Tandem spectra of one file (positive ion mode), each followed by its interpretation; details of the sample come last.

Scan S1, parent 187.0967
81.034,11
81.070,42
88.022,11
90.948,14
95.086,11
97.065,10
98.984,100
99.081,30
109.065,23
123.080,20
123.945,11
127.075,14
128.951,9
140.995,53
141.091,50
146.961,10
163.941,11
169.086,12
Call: Composition C9H15O4+; not identified further. Elutes at 7.4 min.
Annotated peaks: 169.086 = C9H13O3+ (H2O lost); 141.091 = C8H13O2+ (CH2O2 lost); 127.075 = C7H11O2+ (C2H4O2 lost); 123.080 = C8H11O+ (CH2O2 + H2O lost); 109.065 = C7H9O+ (C2H6O3 lost); 99.081 = C6H11O+ (C3H4O3 lost); 97.065 = C6H9O+ (C3H6O3 lost); 95.086 = C7H11+ (C2H4O4 lost); 81.070 = C6H9+; 81.034 = C5H5O+
Chance of each structure for C9H14O4 [M+H]+: 1,1-Cyclopentanediacetic acid, O=C(O)CC1(CC(=O)O)CCCC1: 0.11; methyl 2,5-dimethyl-6-oxooxane-2-carboxylate, COC(=O)C1(C)CCC(C)C(=O)O1: 0.04; other: 0.85

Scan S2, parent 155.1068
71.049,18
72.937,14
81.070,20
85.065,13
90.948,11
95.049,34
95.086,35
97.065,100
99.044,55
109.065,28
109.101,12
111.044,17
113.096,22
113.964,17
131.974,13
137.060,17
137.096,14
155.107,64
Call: C9H15O2+; most likely C9H14O2 as [M+H]+. No structure assigned. Elutes at 7.5 min.
Annotated peaks: 155.107 = C9H15O2+ precursor; 137.096 = C9H13O+ (H2O lost); 113.096 = C7H13O+ (C2H2O lost); 111.044 = C6H7O2+ (C3H8 lost); 109.101 = C8H13+ (CH2O2 lost); 109.065 = C7H9O+ (C2H6O lost); 99.044 = C5H7O2+ (C4H8 lost); 97.065 = C6H9O+ (C3H6O lost); 95.086 = C7H11+ (C2H4O2 lost); 95.049 = C6H7O+ (C3H8O lost); 85.065 = C5H9O+ (C4H6O lost); 81.070 = C6H9+ (C3H6O2 lost); 71.049 = C4H7O+ (C5H8O lost)

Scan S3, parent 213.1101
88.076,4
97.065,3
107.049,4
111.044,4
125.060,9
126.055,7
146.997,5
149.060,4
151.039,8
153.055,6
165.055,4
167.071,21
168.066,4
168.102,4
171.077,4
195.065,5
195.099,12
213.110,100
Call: Mass differences fit H2O to 195.099. Low-mass fragments fit 171.077 C7H11N2O3+, 168.066 C8H10NO3+, 153.055 C8H9O3+, 88.076 C4H10NO+. Elutes at 7.6 min.

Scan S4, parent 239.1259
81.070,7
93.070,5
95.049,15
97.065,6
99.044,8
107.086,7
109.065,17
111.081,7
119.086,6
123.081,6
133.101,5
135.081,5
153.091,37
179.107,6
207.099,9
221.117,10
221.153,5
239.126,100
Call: Best ion formula, uncertain: C11H20NaO4+. This spectrum alone may not be enough to confirm it. Elutes at 8.7 min.
Annotated peaks: 239.126 = C11H20NaO4+ precursor; 207.099 = C10H16NaO3+ (CH4O lost); 179.107 = C11H15O2+ (H5NaO2 lost); 153.091 = C9H13O2+ (C2H7NaO2 lost); 135.081 = C9H11O+; 133.101 = C10H13+; 123.081 = C8H11O+; 119.086 = C9H11+; 111.081 = C7H11O+; 109.065 = C7H9O+; 107.086 = C8H11+; 99.044 = C5H7O2+; 97.065 = C6H9O+; 95.049 = C6H7O+; 93.070 = C7H9+; 81.070 = C6H9+

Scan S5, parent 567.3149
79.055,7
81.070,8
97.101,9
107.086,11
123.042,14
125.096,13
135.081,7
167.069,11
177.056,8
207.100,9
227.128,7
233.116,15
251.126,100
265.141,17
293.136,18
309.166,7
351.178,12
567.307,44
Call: Low-mass fragments fit 135.081 C9H11O+, 125.096 C8H13O+, 107.086 C8H11+, 97.101 C7H13+, 81.070 C6H9+, 79.055 C6H7+. Formula candidates: C28H48NaO10+ (91% of fragment height). Elutes at 10.4 min.

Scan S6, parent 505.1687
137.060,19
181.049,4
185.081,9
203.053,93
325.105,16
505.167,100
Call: Tentatively Hovetrichoside A, COc1cc(C(CO)C(OC2OC(CO)C(O)C(O)C2O)c2ccc(O)c(OC)c2)ccc1O or a related isomer (C23H30O11, [M+Na]+). Class: Stilbenes. Elutes at 8.0 min.
Annotated peaks: 505.167 = C23H30NaO11+ precursor; 325.105 = C17H18NaO5+; 203.053 = C6H12NaO6+; 185.081 = C9H13O4+; 181.049 = C9H9O4+; 137.060 = C8H9O2+
Chance of each structure for C23H30O11 [M+Na]+: Hovetrichoside A, COc1cc(C(CO)C(OC2OC(CO)C(O)C(O)C2O)c2ccc(O)c(OC)c2)ccc1O: 0.61; other: 0.39

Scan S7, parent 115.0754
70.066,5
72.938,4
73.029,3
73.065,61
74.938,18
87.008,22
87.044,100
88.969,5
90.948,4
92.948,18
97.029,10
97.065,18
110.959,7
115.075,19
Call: C6H11O2+; most likely C6H10O2 as [M+H]+. No structure assigned. Elutes at 7.5 min.
Annotated peaks: 115.075 = C6H11O2+ precursor; 97.065 = C6H9O+ (H2O lost); 87.044 = C4H7O2+ (C2H4 lost); 73.065 = C4H9O+ (C2H2O lost)
Chance of each structure for C6H10O2 [M+H]+: Ethyl crotonate, CC=CC(=O)OCC: 0.31; Ethyl methacrylate, C=C(C)C(=O)OCC: 0.03; other: 0.66

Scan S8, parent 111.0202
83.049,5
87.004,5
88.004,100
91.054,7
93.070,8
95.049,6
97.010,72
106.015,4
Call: No annotation. Elutes at 11.8 min.

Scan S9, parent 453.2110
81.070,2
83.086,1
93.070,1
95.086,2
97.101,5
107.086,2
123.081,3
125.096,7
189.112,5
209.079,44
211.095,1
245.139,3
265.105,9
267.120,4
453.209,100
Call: C21H34NaO9+; most likely C21H34O9 as [M+Na]+. No structure assigned. Elutes at 9.7 min.
Annotated peaks: 453.209 = C21H34NaO9+ precursor; 267.120 = C12H20NaO5+; 265.105 = C12H18NaO5+; 245.139 = C12H21O5+; 209.079 = C9H14NaO4+; 189.112 = C9H17O4+; 125.096 = C8H13O+; 123.081 = C8H11O+; 107.086 = C8H11+; 97.101 = C7H13+; 81.070 = C6H9+

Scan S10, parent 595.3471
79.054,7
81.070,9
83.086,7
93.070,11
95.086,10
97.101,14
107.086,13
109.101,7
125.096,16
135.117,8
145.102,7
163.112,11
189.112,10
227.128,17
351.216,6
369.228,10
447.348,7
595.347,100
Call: C32H51O10+; most likely C32H50O10 as [M+H]+. No structure assigned. Elutes at 11.4 min.
Annotated peaks: 595.347 = C32H51O10+ precursor; 447.348 = C28H47O4+; 369.228 = C20H33O6+; 351.216 = C20H31O5+; 227.128 = C12H19O4+; 189.112 = C9H17O4+; 163.112 = C11H15O+; 145.102 = C11H13+; 135.117 = C10H15+; 125.096 = C8H13O+; 109.101 = C8H13+; 107.086 = C8H11+; 97.101 = C7H13+; 95.086 = C7H11+; 93.070 = C7H9+; 83.086 = C6H11+; 81.070 = C6H9+; 79.054 = C6H7+

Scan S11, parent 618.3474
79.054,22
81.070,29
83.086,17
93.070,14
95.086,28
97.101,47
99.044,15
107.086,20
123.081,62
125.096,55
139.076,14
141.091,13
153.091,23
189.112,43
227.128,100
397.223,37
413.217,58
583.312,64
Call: Best ion formula, uncertain: C30H52NO12+. Another ion of the same compound would help confirm this. Elutes at 10.9 min.
Annotated peaks: 583.312 = C30H47O11+ (H2O + NH3 lost); 413.217 = C21H33O8+; 397.223 = C21H33O7+; 227.128 = C12H19O4+; 189.112 = C9H17O4+; 153.091 = C9H13O2+; 141.091 = C8H13O2+; 139.076 = C8H11O2+; 125.096 = C8H13O+; 123.081 = C8H11O+; 107.086 = C8H11+; 99.044 = C5H7O2+; 97.101 = C7H13+; 95.086 = C7H11+; 93.070 = C7H9+; 83.086 = C6H11+; 81.070 = C6H9+; 79.054 = C6H7+

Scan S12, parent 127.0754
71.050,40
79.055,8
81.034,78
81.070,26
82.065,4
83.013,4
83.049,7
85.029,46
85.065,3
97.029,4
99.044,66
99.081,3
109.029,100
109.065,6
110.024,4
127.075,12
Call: C7H11O2+; most likely C7H10O2 as [M+H]+. No structure assigned. Elutes at 6.0 min.
Annotated peaks: 127.075 = C7H11O2+ precursor; 109.065 = C7H9O+ (H2O lost); 99.044 = C5H7O2+ (C2H4 lost); 85.029 = C4H5O2+ (C3H6 lost); 83.049 = C5H7O+ (C2H4O lost); 83.013 = C4H3O2+ (C3H8 lost); 81.070 = C6H9+ (CH2O2 lost); 81.034 = C5H5O+ (C2H6O lost); 79.055 = C6H7+ (CH4O2 lost); 71.050 = C4H7O+ (C3H4O lost)
Chance of each structure for C7H10O2 [M+H]+: 2-(Ethoxymethyl)furan, CCOCc1ccco1: 0.31; 6-heptynoic acid, C#CCCCCC(=O)O: 0.08; 3-propylcyclobutane-1,2-dione, CCCC1CC(=O)C1=O: 0.03; other: 0.58

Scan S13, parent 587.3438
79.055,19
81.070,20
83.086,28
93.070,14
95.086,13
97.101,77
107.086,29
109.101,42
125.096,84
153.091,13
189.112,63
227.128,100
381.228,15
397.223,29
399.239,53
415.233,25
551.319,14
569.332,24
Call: Best ion formula, uncertain: C30H51O11+. Elutes at 11.6 min.
Annotated peaks: 569.332 = C30H49O10+ (H2O lost); 415.233 = C21H35O8+; 399.239 = C21H35O7+; 397.223 = C21H33O7+; 381.228 = C21H33O6+; 227.128 = C12H19O4+; 189.112 = C9H17O4+; 153.091 = C9H13O2+; 125.096 = C8H13O+; 109.101 = C8H13+; 107.086 = C8H11+; 97.101 = C7H13+; 95.086 = C7H11+; 93.070 = C7H9+; 83.086 = C6H11+; 81.070 = C6H9+; 79.055 = C6H7+

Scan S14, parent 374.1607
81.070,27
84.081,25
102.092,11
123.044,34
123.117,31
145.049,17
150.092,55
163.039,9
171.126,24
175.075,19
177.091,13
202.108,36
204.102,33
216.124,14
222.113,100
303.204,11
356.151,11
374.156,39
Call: C20H24NO6+; most likely C20H23NO6 as [M+H]+. No structure assigned. Elutes at 7.8 min.
Annotated peaks: 374.156 = C20H24NO6+ precursor; 356.151 = C20H22NO5+ (H2O lost); 222.113 = C12H16NO3+; 216.124 = C10H18NO4+; 204.102 = C12H14NO2+; 202.108 = C9H16NO4+; 177.091 = C11H13O2+; 175.075 = C11H11O2+; 163.039 = C9H7O3+; 150.092 = C9H12NO+; 145.049 = C6H9O4+; 123.117 = C9H15+; 123.044 = C7H7O2+; 102.092 = C5H12NO+; 84.081 = C5H10N+; 81.070 = C6H9+
Chance of each structure for C20H23NO6 [M+H]+: Oc1ccc(C2Oc3cc(O)c(C4CCCCN4)c(O)c3CC2O)cc1O (in silico): 0.08; Oc1ccc(C2Oc3c(c(O)cc(O)c3C3CCCCN3)CC2O)cc1O (in silico): 0.04; other: 0.88

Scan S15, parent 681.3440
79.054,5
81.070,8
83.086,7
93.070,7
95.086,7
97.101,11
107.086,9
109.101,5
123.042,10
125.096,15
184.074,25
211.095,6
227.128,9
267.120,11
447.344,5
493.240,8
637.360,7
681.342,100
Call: Low-mass fragments fit 125.096 C8H13O+, 109.101 C8H13+, 107.086 C8H11+, 97.101 C7H13+, 95.086 C7H11+, 93.070 C7H9+, 83.086 C6H11+, 81.070 C6H9+, 79.054 C6H7+. Elutes at 11.2 min.

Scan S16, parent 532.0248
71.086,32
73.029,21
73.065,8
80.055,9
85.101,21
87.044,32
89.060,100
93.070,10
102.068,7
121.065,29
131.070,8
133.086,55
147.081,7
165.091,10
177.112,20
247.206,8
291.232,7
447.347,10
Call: Low-mass fragments fit 133.086 C6H13O3+, 131.070 C6H11O3+, 121.065 C8H9O+, 93.070 C7H9+, 89.060 C4H9O2+, 87.044 C4H7O2+, 85.101 C6H13+, 73.065 C4H9O+, 73.029 C3H5O2+, 71.086 C5H11+. Formula candidates: C15H18NO18S+ (83% of fragment height). Elutes at 12.3 min.

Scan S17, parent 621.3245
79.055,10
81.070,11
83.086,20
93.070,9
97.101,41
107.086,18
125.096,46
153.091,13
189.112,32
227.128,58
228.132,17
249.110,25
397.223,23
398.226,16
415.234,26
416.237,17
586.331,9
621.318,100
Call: Low-mass fragments fit 125.096 C8H13O+, 107.086 C8H11+, 97.101 C7H13+, 93.070 C7H9+, 83.086 C6H11+, 81.070 C6H9+, 79.055 C6H7+. Elutes at 11.2 min.

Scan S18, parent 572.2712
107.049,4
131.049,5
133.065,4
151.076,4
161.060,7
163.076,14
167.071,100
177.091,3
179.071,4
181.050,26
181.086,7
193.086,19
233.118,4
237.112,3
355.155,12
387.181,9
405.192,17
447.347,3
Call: Tentatively Ssioriside, COc1cc(CC(CO)C(COC2OCC(O)C(O)C2O)Cc2cc(OC)c(O)c(OC)c2)cc(OC)c1O or a related isomer (C27H38O12, [M+NH4]+). Class: Lignan glycosides. Elutes at 8.6 min.
Annotated peaks: 405.192 = C22H29O7+; 193.086 = C11H13O3+; 181.086 = C10H13O3+; 181.050 = C9H9O4+; 167.071 = C9H11O3+; 163.076 = C10H11O2+; 161.060 = C10H9O2+; 133.065 = C9H9O+; 131.049 = C9H7O+
Chance of each structure for C27H38O12 [M+NH4]+: Ssioriside, COc1cc(CC(CO)C(COC2OCC(O)C(O)C2O)Cc2cc(OC)c(O)c(OC)c2)cc(OC)c1O: 0.69; other: 0.31

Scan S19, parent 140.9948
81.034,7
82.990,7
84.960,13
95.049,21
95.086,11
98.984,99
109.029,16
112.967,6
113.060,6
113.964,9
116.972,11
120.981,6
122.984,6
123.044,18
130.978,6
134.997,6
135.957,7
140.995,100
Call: C2H6O5P+; most likely C2H5O5P as [M+H]+. No structure assigned. Elutes at 5.0 min.
Annotated peaks: 140.995 = C2H6O5P+ precursor; 122.984 = C2H4O4P+ (H2O lost); 98.984 = H4O4P+ (C2H2O lost); 82.990 = H4O3P+ (C2H2O2 lost)
Chance of each structure for C2H5O5P [M+H]+: Acetyl phosphate, CC(=O)OP(=O)(O)O: 0.47; Phosphonoacetate, O=C(O)CP(=O)(O)O: 0.08; oxiran-2-yl dihydrogen phosphate, O=P(O)(O)OC1CO1: 0.05; other: 0.40

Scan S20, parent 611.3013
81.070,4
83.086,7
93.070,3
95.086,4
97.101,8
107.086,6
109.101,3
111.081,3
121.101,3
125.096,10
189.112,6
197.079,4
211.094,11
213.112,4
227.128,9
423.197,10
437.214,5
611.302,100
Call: Best ion formula, uncertain: C29H48NaO12+. Elutes at 10.9 min.
Annotated peaks: 611.302 = C29H48NaO12+ precursor; 437.214 = C21H34NaO8+; 227.128 = C12H19O4+; 213.112 = C11H17O4+; 211.094 = C9H16NaO4+; 197.079 = C8H14NaO4+; 189.112 = C9H17O4+; 125.096 = C8H13O+; 121.101 = C9H13+; 111.081 = C7H11O+; 109.101 = C8H13+; 107.086 = C8H11+; 97.101 = C7H13+; 95.086 = C7H11+; 93.070 = C7H9+; 83.086 = C6H11+; 81.070 = C6H9+

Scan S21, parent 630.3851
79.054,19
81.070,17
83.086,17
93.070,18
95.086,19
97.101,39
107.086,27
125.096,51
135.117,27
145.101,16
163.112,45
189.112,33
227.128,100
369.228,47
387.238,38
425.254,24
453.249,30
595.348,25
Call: C32H56NO11+; most likely C32H52O11 as [M+NH4]+. No structure assigned. Elutes at 11.4 min.
Annotated peaks: 595.348 = C32H51O10+ (H2O + NH3 lost); 453.249 = C24H37O8+; 425.254 = C23H37O7+; 387.238 = C20H35O7+; 369.228 = C20H33O6+; 227.128 = C12H19O4+; 189.112 = C9H17O4+; 163.112 = C11H15O+; 145.101 = C11H13+; 135.117 = C10H15+; 125.096 = C8H13O+; 107.086 = C8H11+; 97.101 = C7H13+; 95.086 = C7H11+; 93.070 = C7H9+; 83.086 = C6H11+; 81.070 = C6H9+; 79.054 = C6H7+

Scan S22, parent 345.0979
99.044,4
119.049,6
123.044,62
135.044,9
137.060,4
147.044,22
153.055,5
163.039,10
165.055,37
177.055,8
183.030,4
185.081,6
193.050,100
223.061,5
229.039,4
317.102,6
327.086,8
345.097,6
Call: C18H17O7+; most likely C18H16O7 as [M+H]+. No structure assigned. Elutes at 8.0 min.
Annotated peaks: 345.097 = C18H17O7+ precursor; 327.086 = C18H15O6+ (H2O lost); 317.102 = C17H17O6+ (CO lost); 223.061 = C11H11O5+; 193.050 = C10H9O4+; 177.055 = C10H9O3+; 165.055 = C9H9O3+; 163.039 = C9H7O3+; 153.055 = C8H9O3+; 147.044 = C9H7O2+; 135.044 = C8H7O2+; 123.044 = C7H7O2+; 119.049 = C8H7O+

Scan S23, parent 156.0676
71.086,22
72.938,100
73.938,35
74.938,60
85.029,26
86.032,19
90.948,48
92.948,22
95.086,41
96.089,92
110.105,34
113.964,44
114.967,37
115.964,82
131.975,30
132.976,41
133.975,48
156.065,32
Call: Low-mass fragments fit 85.029 C4H5O2+. Elutes at 9.9 min.

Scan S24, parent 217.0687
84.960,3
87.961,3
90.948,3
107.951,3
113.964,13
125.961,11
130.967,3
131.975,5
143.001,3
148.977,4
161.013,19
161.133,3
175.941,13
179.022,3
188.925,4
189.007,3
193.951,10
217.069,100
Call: No confident match or formula. Elutes at 4.9 min.

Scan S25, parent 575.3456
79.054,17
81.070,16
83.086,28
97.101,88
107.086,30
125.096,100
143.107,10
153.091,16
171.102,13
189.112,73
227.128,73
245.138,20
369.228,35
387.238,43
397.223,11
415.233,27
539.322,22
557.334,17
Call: Best ion formula, uncertain: C29H51O11+. Elutes at 11.0 min.
Annotated peaks: 557.334 = C29H49O10+ (H2O lost); 539.322 = C29H47O9+ (2 H2O lost); 415.233 = C21H35O8+; 397.223 = C21H33O7+; 387.238 = C20H35O7+; 369.228 = C20H33O6+; 245.138 = C12H21O5+; 227.128 = C12H19O4+; 189.112 = C9H17O4+; 171.102 = C9H15O3+; 153.091 = C9H13O2+; 143.107 = C8H15O2+; 125.096 = C8H13O+; 107.086 = C8H11+; 97.101 = C7H13+; 83.086 = C6H11+; 81.070 = C6H9+; 79.054 = C6H7+

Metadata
Organism: Solanum lycopersicum
Acquired on: Q Exactive
Extract: methanol-water (1:1)
Method: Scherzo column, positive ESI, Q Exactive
Material: Endocarp
Project: Tomato Endophyte Positive Mode
